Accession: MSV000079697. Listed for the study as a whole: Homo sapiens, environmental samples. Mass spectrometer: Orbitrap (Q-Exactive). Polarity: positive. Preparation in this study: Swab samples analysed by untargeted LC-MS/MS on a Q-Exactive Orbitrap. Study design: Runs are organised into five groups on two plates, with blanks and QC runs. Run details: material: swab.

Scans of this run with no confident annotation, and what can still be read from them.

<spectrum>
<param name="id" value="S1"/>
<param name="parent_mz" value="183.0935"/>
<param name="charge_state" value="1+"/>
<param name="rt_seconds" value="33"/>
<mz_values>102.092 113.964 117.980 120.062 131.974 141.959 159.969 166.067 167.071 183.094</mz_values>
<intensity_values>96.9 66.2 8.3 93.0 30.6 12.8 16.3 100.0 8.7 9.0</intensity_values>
<assignment>"C5H12NO+ (CHF2NO lost)" "" "" "C5H8F2N+ (CH5NO2 lost)" "" "" "" "C6H10F2NO2+ (NH3 lost)" "" "C6H13F2N2O2+ (precursor)"</assignment>
</spectrum>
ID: [M+H]+ of C6H12F2N2O2; best candidate, uncertain: eflornithine, NCCCC(N)(C(=O)O)C(F)F. Class: Carboxylic acids and derivatives. Estimated probability 0.58.
Chance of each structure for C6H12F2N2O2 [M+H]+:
eflornithine, NCCCC(N)(C(=O)O)C(F)F (0.58)
none of these (0.42)

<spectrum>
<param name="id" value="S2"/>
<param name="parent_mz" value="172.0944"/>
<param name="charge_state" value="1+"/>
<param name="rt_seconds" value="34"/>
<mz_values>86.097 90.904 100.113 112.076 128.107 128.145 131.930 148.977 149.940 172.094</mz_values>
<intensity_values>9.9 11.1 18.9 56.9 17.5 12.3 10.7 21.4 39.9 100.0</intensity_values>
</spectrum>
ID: Low-mass fragments fit 100.113 C6H14N+, 86.097 C5H12N+.

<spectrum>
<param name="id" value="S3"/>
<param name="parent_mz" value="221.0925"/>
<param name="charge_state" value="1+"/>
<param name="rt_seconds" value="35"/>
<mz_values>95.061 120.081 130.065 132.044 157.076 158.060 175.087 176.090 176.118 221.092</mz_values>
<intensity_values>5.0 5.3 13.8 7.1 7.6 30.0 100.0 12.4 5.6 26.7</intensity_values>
<assignment>"C5H7N2+" "C8H10N+" "C9H8N+ (C2H5NO3 lost)" "C8H6NO+ (C3H7NO2 lost)" "C10H9N2+ (CH2O2 + H2O lost)" "C10H8NO+ (CH5NO2 lost)" "C10H11N2O+ (CH2O2 lost)" "" "" "C11H13N2O3+ (precursor)"</assignment>
</spectrum>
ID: [M+H]+ of C11H12N2O3; best candidate, uncertain: Oxindolylalanine, NC(CC1C(=O)Nc2ccccc21)C(=O)O. Estimated probability 0.61.
Chance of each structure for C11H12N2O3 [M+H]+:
Oxindolylalanine, NC(CC1C(=O)Nc2ccccc21)C(=O)O (0.61)
O=C(O)C1CC2c3ccccc3NOC2N1 (0.04)
2-(3-amino-2-oxo-3,4-dihydro-1H-quinolin-4-yl)acetic acid, NC1C(=O)Nc2ccccc2C1CC(=O)O (0.04)
O=C(O)C1CC2(O)c3ccccc3NC2N1 (0.03)
none of these (0.28)
